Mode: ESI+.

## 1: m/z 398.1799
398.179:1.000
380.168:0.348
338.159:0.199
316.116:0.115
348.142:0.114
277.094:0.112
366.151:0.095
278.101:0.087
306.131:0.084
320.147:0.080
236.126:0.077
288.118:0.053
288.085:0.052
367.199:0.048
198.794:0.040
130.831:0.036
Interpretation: Composition C22H25N2O5+; not identified further. The selected precursor is its M+1 isotope peak. It comes off at 132 s.

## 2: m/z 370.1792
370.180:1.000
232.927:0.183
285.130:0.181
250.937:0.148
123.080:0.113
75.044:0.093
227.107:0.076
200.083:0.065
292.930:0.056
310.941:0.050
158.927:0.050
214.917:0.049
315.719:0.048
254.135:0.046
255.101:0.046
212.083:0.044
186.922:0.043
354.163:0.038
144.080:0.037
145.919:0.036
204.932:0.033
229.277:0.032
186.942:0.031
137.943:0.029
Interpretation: Small ions: 144.080 C10H10N+, 75.044 C3H7O2+. Formula: undetermined. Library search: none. It comes off at 132 s.

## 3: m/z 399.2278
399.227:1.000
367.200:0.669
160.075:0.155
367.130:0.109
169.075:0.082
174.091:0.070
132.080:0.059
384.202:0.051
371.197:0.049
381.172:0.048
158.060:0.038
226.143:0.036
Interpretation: Ion C23H31N2O4+, likely [M+H]+ of C23H30N2O4; structure open. Confidence 0.79. It comes off at 133 s.
Candidates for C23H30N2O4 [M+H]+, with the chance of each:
37% COCCC1CC2CN3CCc4c([nH]c5ccc(OC)cc45)C(C(=O)OC)(C2)C13
7% CCC1CN2CCC3(C(=O)N(C)c4ccccc43)C2CC1C(=COC)C(=O)OC
5% CCC1CN(C)CCc2c([nH]c3ccccc23)C(=O)CC1C(=COC)C(=O)OC
51% none of these
Peak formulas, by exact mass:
132.080 C9H10N+
158.060 C10H8NO+
160.075 C10H10NO+
169.075 C11H9N2+
174.091 C11H12NO+
226.143 C12H20NO3+ (C11H11NO lost)
367.200 C22H27N2O3+ (CH4O lost)
371.197 C21H27N2O4+ (C2H4 lost)
399.227 C23H31N2O4+ (precursor)

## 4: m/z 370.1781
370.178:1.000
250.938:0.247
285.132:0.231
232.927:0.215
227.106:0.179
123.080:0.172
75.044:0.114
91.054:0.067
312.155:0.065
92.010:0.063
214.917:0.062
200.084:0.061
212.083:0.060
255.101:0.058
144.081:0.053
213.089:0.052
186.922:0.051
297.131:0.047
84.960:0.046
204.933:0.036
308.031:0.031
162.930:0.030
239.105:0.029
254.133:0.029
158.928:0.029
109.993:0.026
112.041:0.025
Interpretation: Small ions: 144.081 C10H10N+, 123.080 C8H11O+, 91.054 C7H7+, 75.044 C3H7O2+. Formula: undetermined. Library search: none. It comes off at 135 s.

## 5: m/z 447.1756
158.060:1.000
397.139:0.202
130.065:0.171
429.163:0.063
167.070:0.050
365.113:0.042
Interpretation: Best ion formula, uncertain: C22H27N2O8+. This scan alone may not settle the call. Confidence 0.87. It comes off at 135 s.
Peak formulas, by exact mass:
130.065 C9H8N+
158.060 C10H8NO+
167.070 C9H11O3+
365.113 C20H17N2O5+ (C2H10O3 lost)
397.139 C21H21N2O6+ (CH6O2 lost)
429.163 C22H25N2O7+ (H2O lost)

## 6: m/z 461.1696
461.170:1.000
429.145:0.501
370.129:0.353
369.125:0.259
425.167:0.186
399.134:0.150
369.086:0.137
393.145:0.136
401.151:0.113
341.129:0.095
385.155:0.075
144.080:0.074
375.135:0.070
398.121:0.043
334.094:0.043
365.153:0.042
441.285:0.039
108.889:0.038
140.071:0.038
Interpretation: Neutral losses: CH4O to 429.145. Small ions: 144.080 C10H10N+, 140.071 C7H10NO2+. Formula: undetermined. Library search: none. It comes off at 137 s.

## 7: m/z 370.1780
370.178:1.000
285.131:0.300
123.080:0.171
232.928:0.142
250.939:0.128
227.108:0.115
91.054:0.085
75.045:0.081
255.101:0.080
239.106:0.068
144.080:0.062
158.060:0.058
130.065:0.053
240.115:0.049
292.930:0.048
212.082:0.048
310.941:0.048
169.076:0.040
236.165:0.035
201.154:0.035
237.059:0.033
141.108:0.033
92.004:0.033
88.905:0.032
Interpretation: Small ions: 144.080 C10H10N+, 130.065 C9H8N+, 91.054 C7H7+, 75.045 C3H7O2+. Formula: undetermined. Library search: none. It comes off at 138 s.

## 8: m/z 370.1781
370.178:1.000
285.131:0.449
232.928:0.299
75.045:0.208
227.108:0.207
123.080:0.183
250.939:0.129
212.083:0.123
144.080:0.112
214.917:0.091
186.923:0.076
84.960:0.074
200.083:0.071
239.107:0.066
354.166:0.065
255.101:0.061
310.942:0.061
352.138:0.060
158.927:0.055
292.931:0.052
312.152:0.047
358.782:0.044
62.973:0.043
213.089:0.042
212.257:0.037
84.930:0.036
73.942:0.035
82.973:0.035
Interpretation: Small ions: 144.080 C10H10N+, 75.045 C3H7O2+. Formula: undetermined. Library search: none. It comes off at 140 s.

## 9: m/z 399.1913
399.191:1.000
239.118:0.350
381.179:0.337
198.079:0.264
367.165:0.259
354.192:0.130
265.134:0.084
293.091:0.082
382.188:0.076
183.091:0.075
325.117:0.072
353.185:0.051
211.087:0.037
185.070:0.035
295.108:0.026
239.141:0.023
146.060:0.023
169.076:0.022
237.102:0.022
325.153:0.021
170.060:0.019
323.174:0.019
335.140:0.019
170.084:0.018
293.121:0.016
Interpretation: Ion C22H27N2O5+, likely [M+H]+ of C22H26N2O5; structure open. Confidence 0.88. It comes off at 141 s.
Peak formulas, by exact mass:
146.060 C9H8NO+
169.076 C11H9N2+
170.060 C11H8NO+
183.091 C12H11N2+
185.070 C11H9N2O+
198.079 C12H10N2O+•
211.087 C13H11N2O+ (C9H16O4 lost)
237.102 C15H13N2O+ (C7H14O4 lost)
239.118 C15H15N2O+ (C7H12O4 lost)
265.134 C17H17N2O+ (C5H10O4 lost)
295.108 C17H15N2O3+ (C5H12O2 lost)
323.174 C20H23N2O2+ (C2H4O3 lost)
325.117 C18H17N2O4+ (C4H10O lost)
325.153 C19H21N2O3+ (C3H6O2 lost)
335.140 C20H19N2O3+ (C2H8O2 lost)
353.185 C21H25N2O3+ (CH2O2 lost)
354.192 C21H26N2O3+•
367.165 C21H23N2O4+ (CH4O lost)
382.188 C22H26N2O4+•
399.191 C22H27N2O5+ (precursor)

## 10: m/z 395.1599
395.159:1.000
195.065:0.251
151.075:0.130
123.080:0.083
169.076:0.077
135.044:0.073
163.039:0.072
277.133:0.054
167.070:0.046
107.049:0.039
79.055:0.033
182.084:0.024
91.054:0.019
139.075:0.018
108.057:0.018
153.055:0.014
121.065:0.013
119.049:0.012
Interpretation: Ion C22H23N2O5+, likely [M+H]+ of C22H22N2O5; structure open. Confidence 0.85. It comes off at 141 s.
Peak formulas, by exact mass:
79.055 C6H7+
91.054 C7H7+
107.049 C7H7O+
119.049 C8H7O+
121.065 C8H9O+
123.080 C8H11O+
135.044 C8H7O2+
139.075 C8H11O2+
151.075 C9H11O2+
153.055 C8H9O3+
163.039 C9H7O3+
167.070 C9H11O3+
169.076 C11H9N2+
195.065 C10H11O4+
277.133 C18H17N2O+ (C4H6O4 lost)
395.159 C22H23N2O5+ (precursor)

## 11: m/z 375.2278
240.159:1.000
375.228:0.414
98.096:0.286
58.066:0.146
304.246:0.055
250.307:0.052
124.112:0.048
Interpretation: Best ion formula, uncertain: C21H31N2O4+. Confidence 0.59. It comes off at 143 s.
Peak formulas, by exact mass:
58.066 C3H8N+
98.096 C6H12N+
124.112 C8H14N+
240.159 C13H22NO3+ (C8H9NO lost)
375.228 C21H31N2O4+ (precursor)

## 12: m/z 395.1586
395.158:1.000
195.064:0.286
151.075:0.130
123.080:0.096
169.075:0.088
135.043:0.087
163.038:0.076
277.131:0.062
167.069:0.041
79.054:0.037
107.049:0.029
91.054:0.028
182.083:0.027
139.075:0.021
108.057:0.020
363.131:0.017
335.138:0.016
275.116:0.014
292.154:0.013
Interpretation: Ion C22H23N2O5+, likely [M+H]+ of C22H22N2O5; structure open. Confidence 0.86. It comes off at 144 s.
Peak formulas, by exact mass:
79.054 C6H7+
91.054 C7H7+
107.049 C7H7O+
123.080 C8H11O+
135.043 C8H7O2+
139.075 C8H11O2+
151.075 C9H11O2+
163.038 C9H7O3+
169.075 C11H9N2+
195.064 C10H11O4+
277.131 C15H19NO4+•
335.138 C20H19N2O3+ (C2H4O2 lost)
395.158 C22H23N2O5+ (precursor)

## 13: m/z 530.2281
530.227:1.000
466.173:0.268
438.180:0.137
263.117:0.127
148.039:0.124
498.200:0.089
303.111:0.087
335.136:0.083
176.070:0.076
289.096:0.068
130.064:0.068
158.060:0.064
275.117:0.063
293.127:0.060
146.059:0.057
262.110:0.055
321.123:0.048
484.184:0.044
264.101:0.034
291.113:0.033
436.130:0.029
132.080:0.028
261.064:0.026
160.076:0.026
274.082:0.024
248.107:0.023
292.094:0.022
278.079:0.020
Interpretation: Ion C30H32N3O6+, likely [M+H]+ of C30H31N3O6; structure open. Confidence 0.87. It comes off at 146 s.
Peak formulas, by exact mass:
130.064 C9H8N+
132.080 C9H10N+
146.059 C9H8NO+
148.039 C8H6NO2+
158.060 C10H8NO+
160.076 C10H10NO+
176.070 C10H10NO2+
248.107 C17H14NO+
262.110 C17H14N2O+•
263.117 C17H15N2O+
264.101 C17H14NO2+
274.082 C13H12N3O4+
275.117 C18H15N2O+
289.096 C18H13N2O2+
291.113 C18H15N2O2+
292.094 C13H14N3O5+
293.127 C18H17N2O2+
303.111 C16H17NO5+•
321.123 C19H17N2O3+
335.136 C17H21NO6+•
436.130 C28H20O5+•
438.180 C27H24N3O3+ (C3H8O3 lost)
484.184 C28H26N3O5+ (C2H6O lost)
498.200 C29H28N3O5+ (CH4O lost)
530.227 C30H32N3O6+ (precursor)

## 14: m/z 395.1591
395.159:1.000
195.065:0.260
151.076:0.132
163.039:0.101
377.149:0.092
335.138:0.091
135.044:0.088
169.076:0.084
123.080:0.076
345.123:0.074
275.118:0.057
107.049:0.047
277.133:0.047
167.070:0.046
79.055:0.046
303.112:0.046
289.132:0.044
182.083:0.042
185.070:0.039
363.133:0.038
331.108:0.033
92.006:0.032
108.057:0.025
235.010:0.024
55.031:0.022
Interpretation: Ion C22H23N2O5+, likely [M+H]+ of C22H22N2O5; structure open. Confidence 0.84. It comes off at 146 s.
Peak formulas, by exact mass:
79.055 C6H7+
107.049 C7H7O+
123.080 C8H11O+
135.044 C8H7O2+
151.076 C9H11O2+
163.039 C9H7O3+
167.070 C9H11O3+
169.076 C11H9N2+
182.083 C12H10N2+•
185.070 C11H9N2O+
195.065 C10H11O4+
275.118 C18H15N2O+ (C4H8O4 lost)
277.133 C18H17N2O+ (C4H6O4 lost)
289.132 C19H17N2O+ (C3H6O4 lost)
303.112 C19H15N2O2+ (C3H8O3 lost)
331.108 C20H15N2O3+ (C2H8O2 lost)
335.138 C20H19N2O3+ (C2H4O2 lost)
345.123 C21H17N2O3+ (CH6O2 lost)
363.133 C21H19N2O4+ (CH4O lost)
377.149 C22H21N2O4+ (H2O lost)
395.159 C22H23N2O5+ (precursor)

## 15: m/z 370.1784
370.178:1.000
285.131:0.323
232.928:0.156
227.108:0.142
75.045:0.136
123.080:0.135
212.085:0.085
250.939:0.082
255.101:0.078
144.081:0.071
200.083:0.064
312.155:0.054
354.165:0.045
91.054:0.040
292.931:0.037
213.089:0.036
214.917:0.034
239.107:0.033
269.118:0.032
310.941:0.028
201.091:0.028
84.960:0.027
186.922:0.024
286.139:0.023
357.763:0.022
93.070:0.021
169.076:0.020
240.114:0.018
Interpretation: Small ions: 144.081 C10H10N+, 123.080 C8H11O+, 93.070 C7H9+, 91.054 C7H7+, 75.045 C3H7O2+. Formula: undetermined. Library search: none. It comes off at 148 s.

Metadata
Acquired on: LTQ Orbitrap
Sample metadata: run type: standard; material: pure plant-isolated natural compound; method: positive mode, LTQ Orbitrap
Data set: MSMS-Chooser-[PF017811-01]
